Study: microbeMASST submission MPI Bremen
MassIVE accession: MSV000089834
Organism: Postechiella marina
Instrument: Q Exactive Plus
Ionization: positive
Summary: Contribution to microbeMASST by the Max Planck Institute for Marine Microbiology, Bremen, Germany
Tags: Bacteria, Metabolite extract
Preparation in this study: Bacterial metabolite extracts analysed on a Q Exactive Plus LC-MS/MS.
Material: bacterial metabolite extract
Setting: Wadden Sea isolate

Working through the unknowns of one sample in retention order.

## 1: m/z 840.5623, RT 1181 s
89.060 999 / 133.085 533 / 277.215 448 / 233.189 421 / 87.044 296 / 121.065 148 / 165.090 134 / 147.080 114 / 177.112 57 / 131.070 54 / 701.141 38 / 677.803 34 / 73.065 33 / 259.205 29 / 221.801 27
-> Likely formula C42H78O15 ([M+NH4]+, ion C42H82NO15+).
Candidates for C42H78O15 [M+NH4]+, with the chance of each: Triton X-100.14, CC(C)(C)CC(C)(C)c1ccc(OCCOCCOCCOCCOCCOCCOCCOCCOCCOCCOCCOCCOCCOCCO)cc1: 30% | CCCCCCCCc1ccc(OCCOCCOCCOCCOCCOCCOCCOCCOCCOCCOCCOCCOCCOCCO)cc1: 15% | something else: 55%
Peaks: 87.044: C4H7O2+ | 89.060: C4H9O2+ | 121.065: C8H9O+ | 131.070: C6H11O3+ | 133.085: C6H13O3+ | 147.080: C10H11O+ | 165.090: C10H13O2+ | 177.112: C8H17O4+ | 233.189: C16H25O+ | 277.215: C18H29O2+

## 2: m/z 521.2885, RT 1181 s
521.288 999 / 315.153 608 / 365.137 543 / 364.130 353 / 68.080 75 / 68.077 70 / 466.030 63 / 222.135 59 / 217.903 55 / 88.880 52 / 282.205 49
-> Likely formula C24H50O7S ([M+K]+, ion C24H50KO7S+). This ion alone may not settle the call.
Peaks: 365.137: C14H30KO6S+ (loss of C10H20O) | 521.288: precursor

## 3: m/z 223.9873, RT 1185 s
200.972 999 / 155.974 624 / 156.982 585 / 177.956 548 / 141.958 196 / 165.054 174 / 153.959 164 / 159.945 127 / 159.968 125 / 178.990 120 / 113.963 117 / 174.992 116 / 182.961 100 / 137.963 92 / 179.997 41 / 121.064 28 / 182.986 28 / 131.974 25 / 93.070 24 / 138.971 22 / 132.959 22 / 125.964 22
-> Reads as inorganic or metal-containing ion.

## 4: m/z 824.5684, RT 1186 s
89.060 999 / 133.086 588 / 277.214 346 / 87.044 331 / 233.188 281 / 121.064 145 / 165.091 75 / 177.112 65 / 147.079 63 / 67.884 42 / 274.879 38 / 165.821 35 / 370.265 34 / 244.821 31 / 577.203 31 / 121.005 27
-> Likely formula C42H78O14 ([M+NH4]+, ion C42H82NO14+).
Peaks: 87.044: C4H7O2+ | 89.060: C4H9O2+ | 121.064: C8H9O+ | 133.086: C6H13O3+ | 147.079: C10H11O+ | 165.091: C10H13O2+ | 177.112: C8H17O4+ | 233.188: C16H25O+ | 277.214: C18H29O2+

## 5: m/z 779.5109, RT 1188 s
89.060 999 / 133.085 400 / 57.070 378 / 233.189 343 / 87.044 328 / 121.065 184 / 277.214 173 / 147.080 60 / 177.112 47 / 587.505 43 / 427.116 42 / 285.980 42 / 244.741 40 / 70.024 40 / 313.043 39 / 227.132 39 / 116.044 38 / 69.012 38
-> [M+H]+ of C40H74O14; best candidate, uncertain: Triton X-100.13, CC(C)(C)CC(C)(C)c1ccc(OCCOCCOCCOCCOCCOCCOCCOCCOCCOCCOCCOCCOCCO)cc1.
Candidates for C40H74O14 [M+H]+, with the chance of each: Triton X-100.13, CC(C)(C)CC(C)(C)c1ccc(OCCOCCOCCOCCOCCOCCOCCOCCOCCOCCOCCOCCOCCO)cc1: 53% | CCCCCCCCc1ccc(OCCOCCOCCOCCOCCOCCOCCOCCOCCOCCOCCOCCOCCO)cc1: 5% | something else: 42%
Peaks: 57.070: C4H9+ | 87.044: C4H7O2+ | 89.060: C4H9O2+ | 121.065: C8H9O+ | 133.085: C6H13O3+ | 147.080: C10H11O+ | 177.112: C8H17O4+ | 233.189: C16H25O+ | 277.214: C18H29O2+ | 587.505: C38H67O4+ (loss of C2H8O10)

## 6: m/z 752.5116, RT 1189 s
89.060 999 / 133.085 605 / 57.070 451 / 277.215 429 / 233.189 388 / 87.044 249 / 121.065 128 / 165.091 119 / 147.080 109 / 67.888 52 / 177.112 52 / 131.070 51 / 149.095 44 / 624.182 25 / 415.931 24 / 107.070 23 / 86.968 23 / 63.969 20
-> [M+NH4]+ of C38H70O13, probably CC(C)(C)CC(C)(C)c1ccc(OCCOCCOCCOCCOCCOCCOCCOCCOCCOCCOCCOCCO)cc1.
Candidates for C38H70O13 [M+NH4]+, with the chance of each: CC(C)(C)CC(C)(C)c1ccc(OCCOCCOCCOCCOCCOCCOCCOCCOCCOCCOCCOCCO)cc1: 75% | CCCCCCCCc1ccc(OCCOCCOCCOCCOCCOCCOCCOCCOCCOCCOCCOCCO)cc1: 4% | something else: 21%
Peaks: 57.070: C4H9+ from *C(C)(C)C | 87.044: C4H7O2+ | 89.060: C4H9O2+ from *CCOCCO | 121.065: C8H9O+ | 131.070: C6H11O3+ | 133.085: C6H13O3+ from *CCOCCOCCO | 147.080: C10H11O+ | 149.095: C10H13O+ | 165.091: C10H13O2+ | 177.112: C8H17O4+ from *CCOCCOCCOCCO | 233.189: C16H25O+ from *CCOc1ccc(C(C)(C)CC(C)(C)C)cc1 | 277.215: C18H29O2+ from *CCOCCOc1ccc(C(C)(C)CC(C)(C)C)cc1

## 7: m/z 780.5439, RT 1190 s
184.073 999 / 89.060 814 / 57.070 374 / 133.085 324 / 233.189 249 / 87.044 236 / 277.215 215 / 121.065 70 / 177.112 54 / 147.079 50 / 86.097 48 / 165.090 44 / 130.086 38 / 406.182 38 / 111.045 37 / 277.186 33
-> By mass alone: 121.065 C8H9O+, 89.060 C4H9O2+, 87.044 C4H7O2+, 57.070 C4H9+. No formula scored well. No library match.

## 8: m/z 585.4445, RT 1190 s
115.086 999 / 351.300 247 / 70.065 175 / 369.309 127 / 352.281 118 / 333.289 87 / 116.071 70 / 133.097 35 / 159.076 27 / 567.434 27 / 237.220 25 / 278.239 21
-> Likely formula C32H60N2O7 ([M+H]+, ion C32H61N2O7+).
Peaks: 70.065: C4H8N+ | 115.086: C5H11N2O+ | 116.071: C5H10NO2+ | 333.289: C21H37N2O+ | 351.300: C21H39N2O2+ | 369.309: C21H41N2O3+

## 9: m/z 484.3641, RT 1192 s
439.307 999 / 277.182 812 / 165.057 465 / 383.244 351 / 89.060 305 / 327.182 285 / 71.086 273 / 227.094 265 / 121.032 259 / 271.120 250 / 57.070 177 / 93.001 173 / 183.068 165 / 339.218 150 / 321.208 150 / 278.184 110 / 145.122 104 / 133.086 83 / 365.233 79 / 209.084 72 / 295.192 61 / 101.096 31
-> Losses from the precursor: C2H7N to 439.307. By mass alone: 89.060 C4H9O2+, 71.086 C5H11+, 57.070 C4H9+. No formula scored well. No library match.

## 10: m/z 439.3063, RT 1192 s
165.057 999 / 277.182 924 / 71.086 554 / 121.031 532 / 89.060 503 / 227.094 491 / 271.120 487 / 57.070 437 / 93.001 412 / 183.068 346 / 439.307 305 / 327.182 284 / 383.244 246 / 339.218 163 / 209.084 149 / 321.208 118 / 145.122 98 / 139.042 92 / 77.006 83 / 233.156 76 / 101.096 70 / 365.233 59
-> Losses from the precursor: C4H8 to 383.244. By mass alone: 101.096 C6H13O+, 89.060 C4H9O2+, 71.086 C5H11+, 57.070 C4H9+. Ranked ion formulas (unconfirmed): C22H47O6S+ (100% of fragment height). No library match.

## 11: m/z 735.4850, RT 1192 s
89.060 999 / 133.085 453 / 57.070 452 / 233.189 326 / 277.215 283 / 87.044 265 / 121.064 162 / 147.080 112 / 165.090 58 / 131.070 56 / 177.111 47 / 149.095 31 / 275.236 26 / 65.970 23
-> [M+H]+ of C38H70O13; best candidate, uncertain: CC(C)(C)CC(C)(C)c1ccc(OCCOCCOCCOCCOCCOCCOCCOCCOCCOCCOCCOCCO)cc1.
Candidates for C38H70O13 [M+H]+, with the chance of each: CC(C)(C)CC(C)(C)c1ccc(OCCOCCOCCOCCOCCOCCOCCOCCOCCOCCOCCOCCO)cc1: 53% | CCCCCCCCc1ccc(OCCOCCOCCOCCOCCOCCOCCOCCOCCOCCOCCOCCO)cc1: 6% | something else: 41%
Peaks: 57.070: C4H9+ | 87.044: C4H7O2+ | 89.060: C4H9O2+ | 121.064: C8H9O+ | 131.070: C6H11O3+ | 133.085: C6H13O3+ | 147.080: C10H11O+ | 165.090: C10H13O2+ | 177.111: C8H17O4+ | 233.189: C16H25O+ | 277.215: C18H29O2+

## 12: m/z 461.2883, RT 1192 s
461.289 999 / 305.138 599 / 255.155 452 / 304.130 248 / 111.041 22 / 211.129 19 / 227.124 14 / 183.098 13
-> Tentative composition C22H46NaO6S+.
Peaks: 255.155: C12H24NaO4+ | 305.138: C12H26NaO5S+ (loss of C10H20O) | 461.289: precursor

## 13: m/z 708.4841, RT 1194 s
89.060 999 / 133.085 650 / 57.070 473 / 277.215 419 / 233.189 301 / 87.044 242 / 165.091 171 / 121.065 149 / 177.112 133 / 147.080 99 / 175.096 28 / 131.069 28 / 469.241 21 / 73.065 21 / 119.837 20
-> [M+NH4]+ of C36H66O12, probably Octoxynol-11, CC(C)(C)CC(C)(C)c1ccc(OCCOCCOCCOCCOCCOCCOCCOCCOCCOCCOCCO)cc1. Likely class: Benzene and substituted derivatives.
Candidates for C36H66O12 [M+NH4]+, with the chance of each: Octoxynol-11, CC(C)(C)CC(C)(C)c1ccc(OCCOCCOCCOCCOCCOCCOCCOCCOCCOCCOCCO)cc1: 76% | CCCCCCCCc1ccc(OCCOCCOCCOCCOCCOCCOCCOCCOCCOCCOCCO)cc1: 3% | something else: 21%
Peaks: 57.070: C4H9+ from *C(C)(C)C | 87.044: C4H7O2+ | 89.060: C4H9O2+ from *CCOCCO | 121.065: C8H9O+ | 133.085: C6H13O3+ from *CCOCCOCCO | 147.080: C10H11O+ | 165.091: C10H13O2+ | 177.112: C8H17O4+ from *CCOCCOCCOCCO | 233.189: C16H25O+ from *CCOc1ccc(C(C)(C)CC(C)(C)C)cc1 | 277.215: C18H29O2+ from *CCOCCOc1ccc(C(C)(C)CC(C)(C)C)cc1

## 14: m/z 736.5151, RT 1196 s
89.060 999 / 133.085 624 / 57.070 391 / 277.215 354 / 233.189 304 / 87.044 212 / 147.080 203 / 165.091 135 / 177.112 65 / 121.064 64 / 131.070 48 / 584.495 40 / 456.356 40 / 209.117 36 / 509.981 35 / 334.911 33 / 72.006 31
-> Tentative composition C38H74NO12+.
Candidates for C38H70O12 [M+NH4]+, with the chance of each: CCOCCOCCOCCOCCOCCOCCOCCOCCOCCOCCOCCOc1ccc(C(C)(C)CC(C)(C)C)cc1 (in silico): 17% | something else: 83%
Peaks: 57.070: C4H9+ | 87.044: C4H7O2+ | 89.060: C4H9O2+ | 121.064: C8H9O+ | 131.070: C6H11O3+ | 133.085: C6H13O3+ | 147.080: C10H11O+ | 165.091: C10H13O2+ | 177.112: C8H17O4+ | 233.189: C16H25O+ | 277.215: C18H29O2+

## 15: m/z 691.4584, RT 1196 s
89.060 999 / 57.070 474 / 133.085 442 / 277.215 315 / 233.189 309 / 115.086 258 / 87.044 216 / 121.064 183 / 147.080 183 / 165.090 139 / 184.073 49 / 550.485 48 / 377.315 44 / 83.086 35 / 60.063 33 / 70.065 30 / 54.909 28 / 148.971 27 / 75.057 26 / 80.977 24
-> [M+H]+ of C36H66O12; best candidate, uncertain: Octoxynol-11, CC(C)(C)CC(C)(C)c1ccc(OCCOCCOCCOCCOCCOCCOCCOCCOCCOCCOCCO)cc1.
Candidates for C36H66O12 [M+H]+, with the chance of each: Octoxynol-11, CC(C)(C)CC(C)(C)c1ccc(OCCOCCOCCOCCOCCOCCOCCOCCOCCOCCOCCO)cc1: 52% | CCCCCCCCc1ccc(OCCOCCOCCOCCOCCOCCOCCOCCOCCOCCOCCO)cc1: 5% | something else: 43%
Peaks: 57.070: C4H9+ | 87.044: C4H7O2+ | 89.060: C4H9O2+ | 121.064: C8H9O+ | 133.085: C6H13O3+ | 147.080: C10H11O+ | 165.090: C10H13O2+ | 233.189: C16H25O+ | 277.215: C18H29O2+
